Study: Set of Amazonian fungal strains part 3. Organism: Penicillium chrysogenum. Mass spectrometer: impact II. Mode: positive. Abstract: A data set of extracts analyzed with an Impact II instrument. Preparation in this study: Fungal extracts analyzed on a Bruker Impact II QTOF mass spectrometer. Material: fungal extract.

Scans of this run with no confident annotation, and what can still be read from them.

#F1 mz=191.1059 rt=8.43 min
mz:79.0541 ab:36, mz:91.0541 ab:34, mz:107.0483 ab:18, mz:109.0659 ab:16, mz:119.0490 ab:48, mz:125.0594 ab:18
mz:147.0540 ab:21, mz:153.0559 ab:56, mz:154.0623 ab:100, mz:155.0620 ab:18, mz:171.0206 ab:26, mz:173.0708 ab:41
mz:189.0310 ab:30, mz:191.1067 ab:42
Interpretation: Best ion formula, uncertain: C12H15O2+. Much of the strong signal is not assigned to this ion.

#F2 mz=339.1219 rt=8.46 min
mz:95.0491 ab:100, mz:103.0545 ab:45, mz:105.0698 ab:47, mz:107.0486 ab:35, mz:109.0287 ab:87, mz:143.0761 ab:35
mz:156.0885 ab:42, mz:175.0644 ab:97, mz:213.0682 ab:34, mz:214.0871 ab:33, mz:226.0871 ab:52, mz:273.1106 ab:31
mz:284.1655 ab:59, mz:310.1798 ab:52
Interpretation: Small ions: 109.0287 C6H5O2+, 105.0698 C8H9+, 103.0545 C8H7+. Formula: undetermined. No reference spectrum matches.

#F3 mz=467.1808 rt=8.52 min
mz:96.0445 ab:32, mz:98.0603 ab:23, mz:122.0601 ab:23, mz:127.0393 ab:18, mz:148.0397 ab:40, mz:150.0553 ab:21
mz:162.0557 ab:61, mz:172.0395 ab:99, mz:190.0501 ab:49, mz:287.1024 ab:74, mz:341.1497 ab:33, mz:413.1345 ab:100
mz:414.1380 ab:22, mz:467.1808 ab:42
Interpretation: Best ion formula, uncertain: C25H27N2O7+. This ion alone may not settle the call. (p = 0.63).
Peak assignments: 96.0445 = C5H6NO+; 98.0603 = C5H8NO+; 122.0601 = C7H8NO+; 127.0393 = C6H7O3+; 148.0397 = C8H6NO2+; 150.0553 = C8H8NO2+; 162.0557 = C9H8NO2+; 172.0395 = C10H6NO2+; 190.0501 = C10H8NO3+; 287.1024 = C15H15N2O4+; 341.1497 = C19H21N2O4+; 413.1345 = C21H21N2O7+ (C4H6 lost); 467.1808 = C25H27N2O7+ (precursor)
